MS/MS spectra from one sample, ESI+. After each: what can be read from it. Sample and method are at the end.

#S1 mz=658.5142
Very strong, >70%: 497.380 | Strong, 30-70%: 89.059 [C4H9O2+] 133.085 [C6H13O3+] 177.111 [C8H17O4+] | Medium, 10-30%: 57.070 [C4H9+] 127.110 [C8H15O+] 459.275 [C20H43O11+] | Weak, <10%: 58.070 67.052 [C5H7+] 120.071 131.069 [C6H11O3+] 175.095 [C8H15O4+] 265.165 [C12H25O6+] 267.155 [C15H23O4+] 371.275 391.710 399.206 415.256 [C18H39O10+] 463.276 498.386 641.476 [C33H69O11+ (loss of NH3)] 656.285
Best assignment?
Ion formula probably C33H72NO11+. A better scan would help confirm this. tR 17.7 min.
Structure candidates for C33H68O11 [M+NH4]+, most likely first: C13-Alcohol-10-ethoxylate, CCCCCCCCCCCCCOCCOCCOCCOCCOCCOCCOCCOCCOCCOCCO (11%); not listed (89%)

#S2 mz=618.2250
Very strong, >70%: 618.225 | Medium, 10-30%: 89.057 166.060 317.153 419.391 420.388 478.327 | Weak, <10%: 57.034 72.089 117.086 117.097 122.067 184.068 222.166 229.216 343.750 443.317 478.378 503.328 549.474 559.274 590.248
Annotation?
Unknown. tR 17.7 min.

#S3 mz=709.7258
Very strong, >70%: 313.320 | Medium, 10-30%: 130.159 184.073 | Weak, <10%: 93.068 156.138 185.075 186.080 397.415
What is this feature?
Candidate ion formulas, none certain: C45H93N2O3+ (score 0.08, explains 77%). tR 17.8 min.

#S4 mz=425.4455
Very strong, >70%: 425.445 [C27H57N2O+ precursor] | Medium, 10-30%: 130.158 [C8H20N+] 270.316 [C18H40N+] | Weak, <10%: 57.069 [C4H9+] 71.044 71.084 [C5H11+] 83.087 [C6H11+] 85.103 89.057 99.119 131.160 155.070 183.014 186.217 225.201 259.771 269.304 327.220 347.968 367.307 375.135 407.193
Best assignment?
Ion formula probably C27H57N2O+. A better scan would help confirm this. tR 17.8 min.
Structure candidates for C27H56N2O [M+H]+, most likely first: 1-octadecyl-3-octylurea, CCCCCCCCCCCCCCCCCCNC(=O)NCCCCCCCC (14%); hexacosylurea, CCCCCCCCCCCCCCCCCCCCCCCCCCNC(N)=O (6%); N-[3-(dimethylamino)propyl]docosanamide, CCCCCCCCCCCCCCCCCCCCCC(=O)NCCCN(C)C (3%); not listed (77%)

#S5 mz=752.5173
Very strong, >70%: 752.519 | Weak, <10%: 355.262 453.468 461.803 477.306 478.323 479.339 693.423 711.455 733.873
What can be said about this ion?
Ion formula probably C40H76NNaO8P+. A better scan would help confirm this. tR 17.8 min.

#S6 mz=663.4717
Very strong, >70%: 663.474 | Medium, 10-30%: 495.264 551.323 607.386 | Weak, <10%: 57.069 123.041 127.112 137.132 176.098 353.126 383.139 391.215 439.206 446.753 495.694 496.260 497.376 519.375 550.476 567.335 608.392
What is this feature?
Not annotated. tR 17.8 min.

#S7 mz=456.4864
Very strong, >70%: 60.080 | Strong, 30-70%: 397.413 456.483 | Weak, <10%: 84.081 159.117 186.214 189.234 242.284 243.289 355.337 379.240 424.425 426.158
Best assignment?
Precursor loses C3H9N to 397.413. tR 17.8 min.

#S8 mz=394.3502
Very strong, >70%: 195.121 [C8H19O5+] | Strong, 30-70%: 89.060 | Medium, 10-30%: 57.070 [C4H9+] 86.097 104.106 133.086 151.095 [C6H15O4+] 210.030 277.200 309.149 | Weak, <10%: 71.085 [C5H11+] 72.089 95.084 [C7H11+] 97.099 151.144 156.978 199.024 240.100 279.210 305.229 307.133 326.917
Annotation?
Ion formula C21H48NO5+; adduct and structure open. Likely class: Organooxygen compounds. A better scan would help confirm this. tR 17.8 min.

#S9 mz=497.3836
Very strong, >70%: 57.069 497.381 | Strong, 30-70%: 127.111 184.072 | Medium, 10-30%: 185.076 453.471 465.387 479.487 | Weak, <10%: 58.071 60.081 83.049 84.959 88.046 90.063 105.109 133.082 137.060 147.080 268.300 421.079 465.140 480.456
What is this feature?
Unassigned. tR 17.8 min.

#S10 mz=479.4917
Very strong, >70%: 479.492 [C31H63N2O+ precursor] | Strong, 30-70%: 268.298 [C18H38N+] | Medium, 10-30%: 186.222 [C12H28N+] | Weak, <10%: 57.069 [C4H9+] 71.086 [C5H11+] 81.068 [C6H9+] 83.060 [C4H7N2+] 97.100 [C7H13+] 111.114 187.223 196.955 209.063 279.214 285.006 333.205 370.009 371.273 391.257 392.851
What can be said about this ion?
Likely formula C31H62N2O ([M+H]+, ion C31H63N2O+). tR 17.8 min.
Structure candidates for C31H62N2O [M+H]+, most likely first: CCCCCCCCC=CCCCCCCCCNC(=O)NCCCCCCCCCCCC (in silico) (22%); not listed (78%)

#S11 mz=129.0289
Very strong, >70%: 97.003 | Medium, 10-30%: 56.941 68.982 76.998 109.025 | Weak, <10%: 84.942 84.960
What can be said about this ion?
Reads as inorganic or metal-containing ion. A better scan would help confirm this. tR 17.9 min.

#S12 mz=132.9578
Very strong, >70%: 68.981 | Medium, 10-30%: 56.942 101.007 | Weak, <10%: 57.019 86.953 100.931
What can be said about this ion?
Reads as inorganic or metal-containing ion. tR 17.9 min.

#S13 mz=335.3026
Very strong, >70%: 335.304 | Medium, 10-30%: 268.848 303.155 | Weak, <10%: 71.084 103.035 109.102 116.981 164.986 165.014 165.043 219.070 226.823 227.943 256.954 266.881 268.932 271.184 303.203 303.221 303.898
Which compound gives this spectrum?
Ion formula probably C19H40N2NaO+. Another ion of the same compound would help confirm this. tR 17.9 min.

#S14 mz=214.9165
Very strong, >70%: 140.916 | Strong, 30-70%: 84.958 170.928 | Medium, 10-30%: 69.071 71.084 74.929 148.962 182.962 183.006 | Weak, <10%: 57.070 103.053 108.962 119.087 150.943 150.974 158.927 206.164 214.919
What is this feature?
Reads as inorganic or metal-containing ion. A better scan would help confirm this. tR 18.0 min.

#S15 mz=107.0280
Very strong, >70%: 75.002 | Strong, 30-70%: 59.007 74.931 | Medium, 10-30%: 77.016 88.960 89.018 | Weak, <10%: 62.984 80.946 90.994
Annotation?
Precursor loses CH2O to 77.016, CH4O to 75.002. tR 18.0 min.

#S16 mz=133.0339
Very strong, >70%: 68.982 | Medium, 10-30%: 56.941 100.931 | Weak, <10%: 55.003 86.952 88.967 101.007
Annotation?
Likely magnesium adduct ion: MgC3H9O4+. tR 18.0 min.

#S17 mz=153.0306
Very strong, >70%: 88.953 90.993 121.003 [C3H6O3P+ (loss of CH4O)] | Strong, 30-70%: 65.038 89.015 91.033 105.009 135.020 [C4H8O3P+ (loss of H2O)] | Medium, 10-30%: 72.984 77.015 81.949 93.011 103.013 104.956 107.087 124.940 | Weak, <10%: 84.959 88.909 93.032 120.952 120.970 151.037
What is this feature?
Ion formula probably C4H10O4P+. tR 18.0 min.

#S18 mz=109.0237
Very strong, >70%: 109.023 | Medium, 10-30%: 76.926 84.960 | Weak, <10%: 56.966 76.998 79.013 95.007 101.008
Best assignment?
Precursor loses CH2O to 79.013, CH4O to 76.998. tR 18.0 min.

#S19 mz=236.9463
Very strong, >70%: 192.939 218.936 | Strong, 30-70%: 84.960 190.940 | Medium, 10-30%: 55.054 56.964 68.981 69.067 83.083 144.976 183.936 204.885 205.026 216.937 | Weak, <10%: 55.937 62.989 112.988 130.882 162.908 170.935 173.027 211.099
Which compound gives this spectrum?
Ion formula probably C6H3Cl2N2O4+. A better scan would help confirm this. Much of the strong signal is not assigned to this ion. tR 18.0 min.

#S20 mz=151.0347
Very strong, >70%: 151.035 [C3H7N2O5+ precursor] | Strong, 30-70%: 133.024 [C3H5N2O4+ (loss of H2O)] | Medium, 10-30%: 118.986 | Weak, <10%: 63.000 73.002 84.958 86.963 95.931 100.974 103.013 119.006 120.986 122.928 122.951
Best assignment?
Likely formula C3H6N2O5 ([M+H]+, ion C3H7N2O5+). A better scan would help confirm this. tR 18.1 min.

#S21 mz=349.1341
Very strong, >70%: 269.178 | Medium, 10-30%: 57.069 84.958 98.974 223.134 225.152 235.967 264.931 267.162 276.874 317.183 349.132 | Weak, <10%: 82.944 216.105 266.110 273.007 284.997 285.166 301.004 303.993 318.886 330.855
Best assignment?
Precursor loses SO3 to 269.178. tR 18.1 min.

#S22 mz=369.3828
Very strong, >70%: 369.383 [C23H49N2O+ precursor] | Medium, 10-30%: 130.159 [C8H20N+] 214.253 [C14H32N+] | Weak, <10%: 57.069 [C4H9+] 71.084 [C5H11+] 85.104 158.190 [C10H24N+] 215.250 [C13H31N2+] 257.250 289.291 304.930 337.118 337.181 361.253
Annotation?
[M+H]+ of C23H48N2O; a weak lead is 1-octyl-3-tetradecylurea, CCCCCCCCCCCCCCNC(=O)NCCCCCCCC or something close to it. Likely class: Organic carbonic acids and derivatives. tR 18.1 min.
Structure candidates for C23H48N2O [M+H]+, most likely first: 1-octyl-3-tetradecylurea, CCCCCCCCCCCCCCNC(=O)NCCCCCCCC (34%); not listed (66%)

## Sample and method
Organism: Mus musculus
Instrument: 6545 Q-TOF LC/MS
Study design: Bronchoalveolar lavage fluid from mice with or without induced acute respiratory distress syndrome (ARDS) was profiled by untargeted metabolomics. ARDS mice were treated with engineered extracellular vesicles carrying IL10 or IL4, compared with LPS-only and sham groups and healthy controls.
Latitude and longitude as deposited: 40.00 N, 83.02 W
Extract: chloroform-methanol-water (1:3:1)
Material: bronchoalveolar lavage fluid
Treatment: LPS ARDS plus IL10 engineered EVs
Health: ARDS model
Project: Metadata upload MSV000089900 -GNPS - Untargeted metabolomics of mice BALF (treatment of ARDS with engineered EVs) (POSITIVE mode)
